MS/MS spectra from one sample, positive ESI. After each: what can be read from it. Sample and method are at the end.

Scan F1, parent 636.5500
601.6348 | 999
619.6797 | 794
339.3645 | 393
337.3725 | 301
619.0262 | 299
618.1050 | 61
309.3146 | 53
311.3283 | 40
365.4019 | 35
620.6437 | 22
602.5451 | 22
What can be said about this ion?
Composition C39H74NO5+; not identified further. A better scan would help confirm this. Much of the strong signal is not assigned to this ion. Elutes at 60.6 min.

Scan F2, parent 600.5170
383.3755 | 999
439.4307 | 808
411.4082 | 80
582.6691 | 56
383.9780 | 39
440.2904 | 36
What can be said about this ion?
Composition C35H70NO6+; not identified further. Likely class: Glycerolipids. A better scan would help confirm this. Confidence 0.98. Elutes at 60.8 min.
Annotated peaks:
m/z 439.4307 C32H55+

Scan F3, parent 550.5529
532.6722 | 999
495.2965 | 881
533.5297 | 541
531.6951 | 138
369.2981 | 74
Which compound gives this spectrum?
Composition C36H72NO2+; not identified further. Elutes at 60.8 min.

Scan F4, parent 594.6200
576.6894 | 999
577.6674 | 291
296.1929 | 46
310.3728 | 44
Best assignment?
Likely inorganic or metal-containing ion. A better scan would help confirm this. Confidence 0.74. Elutes at 60.8 min.

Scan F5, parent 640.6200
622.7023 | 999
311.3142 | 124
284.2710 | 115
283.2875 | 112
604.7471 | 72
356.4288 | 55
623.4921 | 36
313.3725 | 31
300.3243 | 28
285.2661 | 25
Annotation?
Composition C40H82NO4+; not identified further. A better scan would help confirm this. Much of the strong signal is not assigned to this ion. Elutes at 60.9 min.

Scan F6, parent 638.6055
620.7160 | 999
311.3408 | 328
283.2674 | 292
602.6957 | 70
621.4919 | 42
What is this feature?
Best ion formula, uncertain: C40H80NO4+. Much of the strong signal is not assigned to this ion. Elutes at 61.1 min.

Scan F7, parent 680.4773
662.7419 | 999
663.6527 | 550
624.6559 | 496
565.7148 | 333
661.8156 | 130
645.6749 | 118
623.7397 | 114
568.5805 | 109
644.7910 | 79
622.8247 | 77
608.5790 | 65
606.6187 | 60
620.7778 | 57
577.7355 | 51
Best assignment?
Best ion formula, uncertain: C42H67NO4P+. This ion alone may not settle the call. Much of the strong signal is not assigned to this ion. Elutes at 61.3 min.

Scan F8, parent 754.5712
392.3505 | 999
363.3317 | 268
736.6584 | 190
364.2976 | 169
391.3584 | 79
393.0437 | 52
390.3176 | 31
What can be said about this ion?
Composition C43H81NO7P+; not identified further. Likely class: Glycerophospholipids. A better scan would help confirm this. Confidence 0.98. Elutes at 61.3 min.
Annotated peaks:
m/z 392.3505 C25H46NO2+
m/z 391.3584 C26H47O2+

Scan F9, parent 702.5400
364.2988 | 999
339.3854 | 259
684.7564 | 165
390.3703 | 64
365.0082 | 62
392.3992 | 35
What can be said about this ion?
Tentatively the lipid PE 34:0 (C39H78NO8P, [M+H-H2O]+). Confidence 0.63. Elutes at 61.3 min.
Annotated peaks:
m/z 390.3703 C26H48NO+

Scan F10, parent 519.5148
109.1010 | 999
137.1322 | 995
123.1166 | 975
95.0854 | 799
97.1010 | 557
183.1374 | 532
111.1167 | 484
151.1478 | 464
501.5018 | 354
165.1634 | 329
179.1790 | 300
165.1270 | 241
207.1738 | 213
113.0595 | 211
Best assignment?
Ion C35H67O2+, likely [M+H]+ of C35H66O2; structure open. Confidence 0.81. Elutes at 61.5 min.
Annotated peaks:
m/z 501.5018 C35H65O+ loss of H2O
m/z 207.1738 C14H23O+
m/z 183.1374 C11H19O2+
m/z 179.1790 C13H23+
m/z 165.1634 C12H21+
m/z 165.1270 C11H17O+
m/z 151.1478 C11H19+
m/z 137.1322 C10H17+
m/z 123.1166 C9H15+
m/z 113.0595 C6H9O2+
m/z 111.1167 C8H15+
m/z 109.1010 C8H13+
m/z 97.1010 C7H13+
m/z 95.0854 C7H11+
Possible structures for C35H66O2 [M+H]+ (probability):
CCCCCCCCCCCCCCCCCCCCCCCCCCCCCCC1=CC(C)OC1=O (in silico) (0.12)
none of these (0.88)

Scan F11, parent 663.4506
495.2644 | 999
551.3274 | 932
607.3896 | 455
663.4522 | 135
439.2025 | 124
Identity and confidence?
[M+H]+ of C42H63O4P, probably Tris(2,4-di-tert-butylphenyl)phosphate, CC(C)(C)c1ccc(OP(=O)(Oc2ccc(C(C)(C)C)cc2C(C)(C)C)Oc2ccc(C(C)(C)C)cc2C(C)(C)C)c(C(C)(C)C)c1. Likely class: Organic phosphoric acids and derivatives. Confidence 0.80. Elutes at 61.6 min.
Annotated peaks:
m/z 663.4522 C42H64O4P+ precursor
m/z 607.3896 C38H56O4P+ loss of C4H8
m/z 551.3274 C34H48O4P+
m/z 495.2644 C30H40O4P+
m/z 439.2025 C26H32O4P+
Possible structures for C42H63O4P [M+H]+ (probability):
Tris(2,4-di-tert-butylphenyl)phosphate, CC(C)(C)c1ccc(OP(=O)(Oc2ccc(C(C)(C)C)cc2C(C)(C)C)Oc2ccc(C(C)(C)C)cc2C(C)(C)C)c(C(C)(C)C)c1 (0.80)
tris(3,5-ditert-butylphenyl) phosphate, CC(C)(C)c1cc(OP(=O)(Oc2cc(C(C)(C)C)cc(C(C)(C)C)c2)Oc2cc(C(C)(C)C)cc(C(C)(C)C)c2)cc(C(C)(C)C)c1 (0.04)
none of these (0.16)

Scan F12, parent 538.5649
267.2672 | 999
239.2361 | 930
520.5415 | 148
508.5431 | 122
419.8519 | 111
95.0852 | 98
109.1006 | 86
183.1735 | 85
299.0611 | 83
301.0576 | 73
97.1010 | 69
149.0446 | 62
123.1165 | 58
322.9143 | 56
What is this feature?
By mass alone: 123.1165 C9H15+, 109.1006 C8H13+, 97.1010 C7H13+, 95.0852 C7H11+. Elutes at 61.7 min.

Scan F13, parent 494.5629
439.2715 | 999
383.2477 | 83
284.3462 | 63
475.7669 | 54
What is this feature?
Best ion formula, uncertain: C34H72N+. Elutes at 61.7 min.

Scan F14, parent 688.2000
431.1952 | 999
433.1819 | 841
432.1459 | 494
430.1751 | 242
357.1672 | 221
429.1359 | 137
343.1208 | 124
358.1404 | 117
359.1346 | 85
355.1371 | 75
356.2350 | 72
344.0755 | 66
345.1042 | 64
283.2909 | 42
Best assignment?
Tentative formulas, best first: C36H34NO13+, score 0.13. Elutes at 61.9 min.

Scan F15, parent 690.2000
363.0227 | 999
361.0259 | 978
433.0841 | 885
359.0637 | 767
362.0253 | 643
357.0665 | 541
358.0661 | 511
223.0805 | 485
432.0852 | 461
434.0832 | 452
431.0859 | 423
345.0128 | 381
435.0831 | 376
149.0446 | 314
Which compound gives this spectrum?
Tentative formulas, best first: C32H36NO16+, score 0.27. Elutes at 62.0 min.

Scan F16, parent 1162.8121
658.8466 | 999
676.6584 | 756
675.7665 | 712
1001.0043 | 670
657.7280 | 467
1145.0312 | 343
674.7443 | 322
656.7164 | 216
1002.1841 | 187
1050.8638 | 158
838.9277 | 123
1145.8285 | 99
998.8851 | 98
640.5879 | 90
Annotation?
Best ion formula, uncertain: C62H116NO18+. Elutes at 62.1 min.

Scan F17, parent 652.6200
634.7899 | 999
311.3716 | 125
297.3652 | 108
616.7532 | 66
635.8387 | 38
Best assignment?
Composition C41H82NO4+; not identified further. A better scan would help confirm this. Much of the strong signal is not assigned to this ion. Elutes at 62.3 min.

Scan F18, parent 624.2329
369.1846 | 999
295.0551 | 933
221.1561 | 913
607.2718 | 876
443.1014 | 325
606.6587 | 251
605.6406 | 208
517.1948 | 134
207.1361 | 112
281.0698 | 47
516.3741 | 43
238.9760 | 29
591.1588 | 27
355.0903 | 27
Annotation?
Likely siloxane background ion. A better scan would help confirm this. Confidence 0.93. Elutes at 62.3 min.

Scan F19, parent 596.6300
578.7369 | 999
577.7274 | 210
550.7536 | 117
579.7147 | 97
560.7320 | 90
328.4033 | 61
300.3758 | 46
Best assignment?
Best ion formula, uncertain: C39H82NO2+. A better scan would help confirm this. Elutes at 62.4 min.

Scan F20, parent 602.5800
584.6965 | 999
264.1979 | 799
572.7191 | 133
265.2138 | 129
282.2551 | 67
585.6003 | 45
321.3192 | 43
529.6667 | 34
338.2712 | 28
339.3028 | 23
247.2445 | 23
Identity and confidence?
Composition C40H76NO2+; not identified further. A better scan would help confirm this. Much of the strong signal is not assigned to this ion. Elutes at 62.4 min.

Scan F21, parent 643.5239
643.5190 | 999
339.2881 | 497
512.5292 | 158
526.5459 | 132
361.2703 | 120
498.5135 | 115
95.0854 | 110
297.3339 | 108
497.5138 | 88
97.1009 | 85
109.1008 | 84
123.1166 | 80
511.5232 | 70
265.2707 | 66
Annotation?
By mass alone: 123.1166 C9H15+, 109.1008 C8H13+, 97.1009 C7H13+, 95.0854 C7H11+. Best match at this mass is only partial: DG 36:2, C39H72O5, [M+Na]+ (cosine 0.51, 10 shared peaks). Elutes at 62.4 min.

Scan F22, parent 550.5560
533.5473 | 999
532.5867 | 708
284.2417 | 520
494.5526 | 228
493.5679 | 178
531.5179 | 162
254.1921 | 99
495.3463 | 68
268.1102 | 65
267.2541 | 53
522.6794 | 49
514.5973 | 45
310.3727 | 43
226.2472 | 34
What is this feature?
Best ion formula, uncertain: C36H72NO2+. A better scan would help confirm this. Elutes at 62.5 min.

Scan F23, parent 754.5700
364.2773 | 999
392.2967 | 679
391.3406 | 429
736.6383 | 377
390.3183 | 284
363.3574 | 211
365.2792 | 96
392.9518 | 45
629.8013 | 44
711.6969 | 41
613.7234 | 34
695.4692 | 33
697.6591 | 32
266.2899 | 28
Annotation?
Best ion formula, uncertain: C43H81NO7P+. Elutes at 62.5 min.

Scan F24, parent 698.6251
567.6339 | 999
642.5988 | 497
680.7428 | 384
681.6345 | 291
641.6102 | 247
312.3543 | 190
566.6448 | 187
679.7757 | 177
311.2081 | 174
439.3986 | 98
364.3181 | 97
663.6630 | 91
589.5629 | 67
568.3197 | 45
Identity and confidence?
Best ion formula, uncertain: C42H84NO6+. Elutes at 63.0 min.

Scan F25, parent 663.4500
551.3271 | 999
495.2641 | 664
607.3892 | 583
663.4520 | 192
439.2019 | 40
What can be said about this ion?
[M+H]+ of C42H63O4P, probably Tris(2,4-di-tert-butylphenyl)phosphate, CC(C)(C)c1ccc(OP(=O)(Oc2ccc(C(C)(C)C)cc2C(C)(C)C)Oc2ccc(C(C)(C)C)cc2C(C)(C)C)c(C(C)(C)C)c1. Likely class: Organic phosphoric acids and derivatives. Confidence 0.80. Elutes at 63.0 min.
Annotated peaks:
m/z 663.4520 C42H64O4P+ precursor
m/z 607.3892 C38H56O4P+ loss of C4H8
m/z 551.3271 C34H48O4P+
m/z 495.2641 C30H40O4P+
m/z 439.2019 C26H32O4P+
Possible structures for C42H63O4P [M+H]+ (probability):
Tris(2,4-di-tert-butylphenyl)phosphate, CC(C)(C)c1ccc(OP(=O)(Oc2ccc(C(C)(C)C)cc2C(C)(C)C)Oc2ccc(C(C)(C)C)cc2C(C)(C)C)c(C(C)(C)C)c1 (0.80)
tris(3,5-ditert-butylphenyl) phosphate, CC(C)(C)c1cc(OP(=O)(Oc2cc(C(C)(C)C)cc(C(C)(C)C)c2)Oc2cc(C(C)(C)C)cc(C(C)(C)C)c2)cc(C(C)(C)C)c1 (0.04)
none of these (0.16)

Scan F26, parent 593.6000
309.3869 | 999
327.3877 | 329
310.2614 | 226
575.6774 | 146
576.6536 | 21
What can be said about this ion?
Composition C38H77N2O2+; not identified further. A better scan would help confirm this. Much of the strong signal is not assigned to this ion. Elutes at 63.4 min.

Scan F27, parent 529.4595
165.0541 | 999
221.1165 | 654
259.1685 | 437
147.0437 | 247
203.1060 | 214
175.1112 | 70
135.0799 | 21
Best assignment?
[M+H]+ of C35H60O3; a weak lead is CCCCCCCCCCCCCCCCCCOC(=O)C=Cc1cc(C(C)(C)C)c(O)c(C(C)(C)C)c1 or something close to it. Likely class: Fatty Acyls. Confidence 0.70. Elutes at 63.8 min.
Annotated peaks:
m/z 259.1685 C17H23O2+
m/z 221.1165 C13H17O3+
m/z 203.1060 C13H15O2+
m/z 175.1112 C12H15O+
m/z 165.0541 C9H9O3+
m/z 147.0437 C9H7O2+
Possible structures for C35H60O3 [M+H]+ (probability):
CCCCCCCCCCCCCCCCCCOC(=O)C=Cc1cc(C(C)(C)C)c(O)c(C(C)(C)C)c1 (0.70)
none of these (0.30)

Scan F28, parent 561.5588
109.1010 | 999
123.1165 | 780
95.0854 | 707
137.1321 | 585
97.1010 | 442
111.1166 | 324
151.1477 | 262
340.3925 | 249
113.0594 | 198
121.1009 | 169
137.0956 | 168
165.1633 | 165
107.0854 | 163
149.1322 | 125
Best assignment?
Ion C38H73O2+, likely [M+H]+ of C38H72O2; structure open. Confidence 0.77. Elutes at 63.8 min.
Annotated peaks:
m/z 165.1633 C12H21+
m/z 151.1477 C11H19+
m/z 149.1322 C11H17+
m/z 137.1321 C10H17+
m/z 137.0956 C9H13O+
m/z 123.1165 C9H15+
m/z 121.1009 C9H13+
m/z 113.0594 C6H9O2+
m/z 111.1166 C8H15+
m/z 109.1010 C8H13+
m/z 107.0854 C8H11+
m/z 97.1010 C7H13+
m/z 95.0854 C7H11+

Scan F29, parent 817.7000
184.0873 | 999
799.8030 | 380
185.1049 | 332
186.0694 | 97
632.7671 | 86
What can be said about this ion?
Best ion formula, uncertain: C47H96N2O6P+. The selected precursor is its M+2 isotope peak. Confidence 0.63. Elutes at 64.0 min.

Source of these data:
Species: Homo sapiens
Instrument: LTQ Orbitrap Velos
Sample: material: primary human airway epithelial cells; time: 48 h; treatment: mock infection; method: lipidomics LC-MS/MS positive mode, HSS T3 column, LTQ Orbitrap Velos
Title: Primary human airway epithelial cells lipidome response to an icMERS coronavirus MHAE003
